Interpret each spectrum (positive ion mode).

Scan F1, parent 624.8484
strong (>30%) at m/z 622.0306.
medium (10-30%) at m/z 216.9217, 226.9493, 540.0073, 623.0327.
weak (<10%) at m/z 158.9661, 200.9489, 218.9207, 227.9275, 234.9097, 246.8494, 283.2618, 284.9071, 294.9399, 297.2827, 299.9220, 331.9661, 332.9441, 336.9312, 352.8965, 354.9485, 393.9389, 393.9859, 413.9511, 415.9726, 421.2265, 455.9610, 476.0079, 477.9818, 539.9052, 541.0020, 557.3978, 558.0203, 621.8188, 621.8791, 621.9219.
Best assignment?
Likely inorganic or metal-containing ion. A better scan would help confirm this. Elutes at 9.3 min.

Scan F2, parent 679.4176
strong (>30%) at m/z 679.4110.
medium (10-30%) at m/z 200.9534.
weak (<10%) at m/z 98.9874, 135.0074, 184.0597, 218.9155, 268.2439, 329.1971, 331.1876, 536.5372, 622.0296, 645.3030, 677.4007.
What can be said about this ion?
Ion formula probably C39H60NaO8+. A better scan would help confirm this. Elutes at 7.4 min.

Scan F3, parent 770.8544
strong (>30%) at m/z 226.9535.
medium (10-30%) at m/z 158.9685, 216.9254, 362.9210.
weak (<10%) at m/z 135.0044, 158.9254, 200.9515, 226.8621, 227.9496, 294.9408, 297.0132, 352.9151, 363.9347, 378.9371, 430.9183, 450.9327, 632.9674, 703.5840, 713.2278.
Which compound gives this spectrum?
Probably not a sample metabolite as such: salt cluster ion, C11H7O18F6Na10+. A better scan would help confirm this. Elutes at 9.7 min.

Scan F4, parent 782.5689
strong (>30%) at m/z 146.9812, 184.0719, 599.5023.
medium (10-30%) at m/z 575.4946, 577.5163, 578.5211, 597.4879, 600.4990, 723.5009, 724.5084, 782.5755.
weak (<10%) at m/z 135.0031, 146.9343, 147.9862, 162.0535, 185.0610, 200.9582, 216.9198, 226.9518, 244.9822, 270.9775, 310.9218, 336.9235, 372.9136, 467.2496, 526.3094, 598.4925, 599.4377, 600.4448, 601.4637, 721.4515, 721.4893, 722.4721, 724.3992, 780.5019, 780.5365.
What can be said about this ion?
Ion formula probably C42H82NNaO8P+. Class: Glycerophospholipids. Elutes at 8.7 min.
Annotated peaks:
  146.9812 = C2H5NaO4P+
  185.0610 = C12H9O2+
  467.2496 = C23H41NaO6P+
  600.4990 = C36H67NNaO4+

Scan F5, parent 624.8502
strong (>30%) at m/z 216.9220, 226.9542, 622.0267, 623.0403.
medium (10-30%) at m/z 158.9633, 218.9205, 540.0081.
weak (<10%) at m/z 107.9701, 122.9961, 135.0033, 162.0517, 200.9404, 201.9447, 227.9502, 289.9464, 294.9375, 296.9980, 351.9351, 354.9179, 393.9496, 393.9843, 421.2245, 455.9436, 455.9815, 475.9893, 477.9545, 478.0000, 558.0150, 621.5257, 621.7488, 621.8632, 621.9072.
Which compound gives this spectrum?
Likely inorganic or metal-containing ion. A better scan would help confirm this. Elutes at 9.7 min.

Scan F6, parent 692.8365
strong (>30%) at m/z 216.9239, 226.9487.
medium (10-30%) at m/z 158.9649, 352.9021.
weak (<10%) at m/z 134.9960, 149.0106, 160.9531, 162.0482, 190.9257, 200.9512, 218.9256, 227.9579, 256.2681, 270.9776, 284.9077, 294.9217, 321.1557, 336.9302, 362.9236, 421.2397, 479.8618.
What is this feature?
Likely inorganic or metal-containing ion. Elutes at 9.7 min.

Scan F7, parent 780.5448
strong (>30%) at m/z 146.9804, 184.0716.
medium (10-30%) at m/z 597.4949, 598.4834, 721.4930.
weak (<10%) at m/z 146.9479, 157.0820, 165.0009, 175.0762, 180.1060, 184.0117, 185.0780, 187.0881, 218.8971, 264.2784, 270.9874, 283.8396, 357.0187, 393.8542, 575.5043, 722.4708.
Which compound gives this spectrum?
Ion formula probably C42H80NNaO8P+. Class: Glycerophospholipids. Elutes at 6.9 min.
Annotated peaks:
  146.9479 = C3O5P+
  146.9804 = C2H5NaO4P+
  157.0820 = C6H14NaO3+
  175.0762 = C11H11O2+
  184.0117 = C5H8NNaO3P+
  185.0780 = C7H14NaO4+
  722.4708 = C38H70NNaO8P+ (C4H10 lost)

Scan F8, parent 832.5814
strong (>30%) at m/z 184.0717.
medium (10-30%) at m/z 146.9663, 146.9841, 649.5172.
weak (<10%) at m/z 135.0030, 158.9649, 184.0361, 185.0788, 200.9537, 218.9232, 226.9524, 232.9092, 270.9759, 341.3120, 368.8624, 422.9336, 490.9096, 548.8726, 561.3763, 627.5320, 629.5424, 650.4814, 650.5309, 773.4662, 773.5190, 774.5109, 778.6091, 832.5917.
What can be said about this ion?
Ion formula probably C46H84NNaO8P+. Class: Glycerophospholipids. Elutes at 8.3 min.
Annotated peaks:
  146.9841 = C4H4O4P+
  200.9537 = C4H3NaO6P+
  774.5109 = C42H74NNaO8P+ (C4H10 lost)

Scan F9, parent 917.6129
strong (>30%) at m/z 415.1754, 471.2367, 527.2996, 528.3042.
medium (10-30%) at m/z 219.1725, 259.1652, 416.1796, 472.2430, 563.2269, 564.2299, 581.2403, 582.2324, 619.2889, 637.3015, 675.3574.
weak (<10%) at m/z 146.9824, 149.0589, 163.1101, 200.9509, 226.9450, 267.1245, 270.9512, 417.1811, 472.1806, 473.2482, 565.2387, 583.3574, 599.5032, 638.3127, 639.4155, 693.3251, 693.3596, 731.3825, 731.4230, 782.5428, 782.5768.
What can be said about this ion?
[M+H]+ of C56H84O10; best candidate, uncertain: CC(C)(C)c1cc(CCC(=O)OCC(CO)(COC(=O)CCc2cc(C(C)(C)C)c(O)c(C(C)(C)C)c2)COC(=O)CCc2cc(C(C)(C)C)c(O)c(C(C)(C)C)c2)cc(C(C)(C)C)c1O. A better scan would help confirm this. Elutes at 8.6 min.
Structure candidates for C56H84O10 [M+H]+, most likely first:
  CC(C)(C)c1cc(CCC(=O)OCC(CO)(COC(=O)CCc2cc(C(C)(C)C)c(O)c(C(C)(C)C)c2)COC(=O)CCc2cc(C(C)(C)C)c(O)c(C(C)(C)C)c2)cc(C(C)(C)C)c1O: 0.68
  not listed: 0.32
Annotated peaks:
  149.0589 = C9H9O2+
  163.1101 = C11H15O+
  219.1725 = C15H23O+
  267.1245 = C14H19O5+
  415.1754 = C23H27O7+
  471.2367 = C27H35O7+
  527.2996 = C31H43O7+
  563.2269 = C32H35O9+
  565.2387 = C32H37O9+
  581.2403 = C32H37O10+
  583.3574 = C35H51O7+
  599.5032 = C39H67O4+
  619.2889 = C36H43O9+
  637.3015 = C36H45O10+
  639.4155 = C35H59O10+
  675.3574 = C40H51O9+
  693.3596 = C40H53O10+

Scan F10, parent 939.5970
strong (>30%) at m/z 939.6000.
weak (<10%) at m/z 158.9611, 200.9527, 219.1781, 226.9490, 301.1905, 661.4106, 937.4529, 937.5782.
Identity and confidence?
Ion formula probably C51H88O13P+. A better scan would help confirm this. Elutes at 8.6 min.

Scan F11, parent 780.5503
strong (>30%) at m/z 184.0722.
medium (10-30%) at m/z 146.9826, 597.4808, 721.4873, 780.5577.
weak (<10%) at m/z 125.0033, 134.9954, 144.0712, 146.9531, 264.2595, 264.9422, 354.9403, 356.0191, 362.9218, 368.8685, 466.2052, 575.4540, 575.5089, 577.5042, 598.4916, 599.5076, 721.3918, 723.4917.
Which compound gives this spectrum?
Ion formula probably C42H80NNaO8P+. Class: Glycerophospholipids. Elutes at 7.0 min.
Annotated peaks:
  723.4917 = C39H73NaO8P+ (C3H7N lost)
  780.5577 = C42H80NNaO8P+ (precursor)

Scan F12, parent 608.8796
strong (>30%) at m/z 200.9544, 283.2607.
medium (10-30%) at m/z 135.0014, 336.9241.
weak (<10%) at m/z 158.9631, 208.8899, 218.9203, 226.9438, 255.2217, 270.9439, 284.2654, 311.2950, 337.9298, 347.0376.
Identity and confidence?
Likely inorganic or metal-containing ion. Elutes at 8.9 min.

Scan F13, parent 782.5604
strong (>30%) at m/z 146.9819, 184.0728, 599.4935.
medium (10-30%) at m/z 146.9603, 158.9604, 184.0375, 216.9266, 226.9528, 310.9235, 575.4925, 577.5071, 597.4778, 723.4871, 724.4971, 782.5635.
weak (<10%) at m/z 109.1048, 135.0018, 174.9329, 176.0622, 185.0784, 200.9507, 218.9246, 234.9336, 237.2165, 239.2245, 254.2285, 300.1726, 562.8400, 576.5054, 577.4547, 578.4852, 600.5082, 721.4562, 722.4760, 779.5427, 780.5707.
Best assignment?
Ion formula probably C42H82NNaO8P+. Class: Glycerophospholipids. Elutes at 9.0 min.
Annotated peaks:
  146.9819 = C2H5NaO4P+
  237.2165 = C14H30NaO+
  576.5054 = C33H71NO4P+
  723.4871 = C39H73NaO8P+ (C3H9N lost)
  782.5635 = C42H82NNaO8P+ (precursor)

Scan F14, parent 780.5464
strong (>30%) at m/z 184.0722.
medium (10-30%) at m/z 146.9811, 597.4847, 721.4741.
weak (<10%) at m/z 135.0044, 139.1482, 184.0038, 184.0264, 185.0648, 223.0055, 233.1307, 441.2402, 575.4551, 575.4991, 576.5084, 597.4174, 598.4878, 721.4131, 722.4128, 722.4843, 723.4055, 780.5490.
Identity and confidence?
Ion formula probably C42H80NNaO8P+. Class: Glycerophospholipids. Elutes at 7.3 min.
Annotated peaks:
  135.0044 = C5H4NaO3+
  146.9811 = C2H5NaO4P+
  721.4741 = C39H71NaO8P+ (C3H9N lost)
  780.5490 = C42H80NNaO8P+ (precursor)

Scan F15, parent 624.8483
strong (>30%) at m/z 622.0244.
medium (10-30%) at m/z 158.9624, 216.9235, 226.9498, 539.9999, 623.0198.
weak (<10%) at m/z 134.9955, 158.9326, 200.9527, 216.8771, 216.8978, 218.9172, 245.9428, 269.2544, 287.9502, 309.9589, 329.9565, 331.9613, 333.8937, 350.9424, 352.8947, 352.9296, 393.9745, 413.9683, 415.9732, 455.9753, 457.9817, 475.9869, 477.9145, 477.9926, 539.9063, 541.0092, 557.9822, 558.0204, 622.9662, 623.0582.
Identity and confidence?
Likely inorganic or metal-containing ion. A better scan would help confirm this. Elutes at 9.3 min.

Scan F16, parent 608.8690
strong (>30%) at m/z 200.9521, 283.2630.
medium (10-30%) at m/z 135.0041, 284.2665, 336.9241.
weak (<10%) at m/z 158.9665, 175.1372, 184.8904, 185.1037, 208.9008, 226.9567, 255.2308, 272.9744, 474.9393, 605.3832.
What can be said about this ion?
Likely inorganic or metal-containing ion. A better scan would help confirm this. Elutes at 8.9 min.

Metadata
Instrument: maXis
This injection: run type: blank; method: positive mode LC-MS/MS, maXis
Project: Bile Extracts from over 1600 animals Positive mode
